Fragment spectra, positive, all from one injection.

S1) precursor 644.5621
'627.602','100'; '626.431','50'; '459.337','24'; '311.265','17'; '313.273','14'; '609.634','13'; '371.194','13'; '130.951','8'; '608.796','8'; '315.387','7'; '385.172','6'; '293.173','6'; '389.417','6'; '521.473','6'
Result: Composition C41H74NO4+; not identified further. This ion alone may not settle the call. Much of the strong signal is not assigned to this ion. Eluted at 23.2 min.

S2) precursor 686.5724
'341.307','100' (C24H39N+•); '669.541','48'; '431.058','21'; '311.199','13'; '385.246','11'; '651.592','9'; '430.066','9'; '429.084','8'; '293.203','7'; '343.029','2'
Result: Composition C43H76NO5+; not identified further. Class: Glycerolipids. This scan alone may not settle the call. Confidence 0.98. Eluted at 23.3 min.

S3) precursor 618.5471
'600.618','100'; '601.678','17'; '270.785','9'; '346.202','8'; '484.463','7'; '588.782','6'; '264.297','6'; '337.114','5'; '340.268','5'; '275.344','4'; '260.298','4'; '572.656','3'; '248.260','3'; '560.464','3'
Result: Ion formula probably C39H72NO4+. This scan alone may not settle the call. Much of the strong signal is not assigned to this ion. Eluted at 23.4 min.

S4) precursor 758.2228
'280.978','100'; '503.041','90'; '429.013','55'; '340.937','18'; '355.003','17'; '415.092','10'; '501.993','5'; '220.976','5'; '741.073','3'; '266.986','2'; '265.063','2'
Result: Likely siloxane background ion. This scan alone may not settle the call. Confidence 0.93. Eluted at 24.0 min.

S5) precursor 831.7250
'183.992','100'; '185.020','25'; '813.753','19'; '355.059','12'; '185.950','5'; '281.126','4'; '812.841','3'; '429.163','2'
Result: A weak lead: PE-Cer 46:1;O2, C48H97N2O6P, [M+H]+. The selected precursor is its M+2 isotope peak. Confidence 0.56. Eluted at 25.0 min.

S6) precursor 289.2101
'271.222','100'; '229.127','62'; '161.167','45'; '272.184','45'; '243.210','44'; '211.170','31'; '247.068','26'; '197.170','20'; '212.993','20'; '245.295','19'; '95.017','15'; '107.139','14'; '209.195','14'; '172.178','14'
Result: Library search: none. No formula scored well. Mass differences fit NH3 to 272.184. Eluted at 25.8 min.

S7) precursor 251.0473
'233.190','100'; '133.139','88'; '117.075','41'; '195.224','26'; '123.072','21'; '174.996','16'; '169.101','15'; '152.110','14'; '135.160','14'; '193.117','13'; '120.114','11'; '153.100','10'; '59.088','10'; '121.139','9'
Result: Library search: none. No formula scored well. Eluted at 26.2 min.

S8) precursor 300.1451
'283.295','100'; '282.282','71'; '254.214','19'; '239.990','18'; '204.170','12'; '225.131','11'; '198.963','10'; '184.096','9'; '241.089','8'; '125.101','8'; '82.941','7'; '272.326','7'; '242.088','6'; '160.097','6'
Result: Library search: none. No formula scored well. By mass alone: 160.097 C7H14NO3+. Eluted at 26.4 min.

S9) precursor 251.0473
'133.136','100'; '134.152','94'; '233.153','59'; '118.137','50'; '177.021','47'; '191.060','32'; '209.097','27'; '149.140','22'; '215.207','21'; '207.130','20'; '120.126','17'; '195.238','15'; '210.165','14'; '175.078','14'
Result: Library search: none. No formula scored well. Eluted at 26.7 min.

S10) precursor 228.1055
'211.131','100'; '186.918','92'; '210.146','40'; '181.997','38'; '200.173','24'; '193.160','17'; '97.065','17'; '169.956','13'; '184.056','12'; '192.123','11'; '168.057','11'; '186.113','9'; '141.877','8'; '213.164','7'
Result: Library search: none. No formula scored well. By mass alone: 97.065 C6H9O+. Eluted at 29.4 min.

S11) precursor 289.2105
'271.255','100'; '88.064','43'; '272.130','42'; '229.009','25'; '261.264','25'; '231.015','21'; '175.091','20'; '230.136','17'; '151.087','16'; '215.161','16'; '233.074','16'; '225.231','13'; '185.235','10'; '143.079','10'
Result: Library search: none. No formula scored well. Mass differences fit C3H9N to 230.136. Eluted at 31.2 min.

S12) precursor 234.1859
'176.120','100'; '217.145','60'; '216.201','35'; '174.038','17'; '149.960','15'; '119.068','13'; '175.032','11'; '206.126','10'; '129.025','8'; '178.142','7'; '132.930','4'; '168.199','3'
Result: Ion formula probably C15H24NO+. Eluted at 32.0 min.

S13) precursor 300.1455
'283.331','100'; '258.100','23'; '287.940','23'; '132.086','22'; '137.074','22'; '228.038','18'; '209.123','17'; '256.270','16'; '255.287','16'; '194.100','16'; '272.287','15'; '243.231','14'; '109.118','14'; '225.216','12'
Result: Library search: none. No formula scored well. Mass differences fit C3H6 to 258.100. Eluted at 32.1 min.

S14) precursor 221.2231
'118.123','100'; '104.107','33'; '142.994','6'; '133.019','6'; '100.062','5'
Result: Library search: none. No formula scored well. By mass alone: 118.123 C6H16NO+, 104.107 C5H14NO+. Eluted at 33.2 min.

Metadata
Source: Homo sapiens
Instrument: LTQ Orbitrap Velos
Run details: treatment: SARS-CoV-2 infection (USA-WA1/2020); material: cells; strain: HEK293T-ACE2
Data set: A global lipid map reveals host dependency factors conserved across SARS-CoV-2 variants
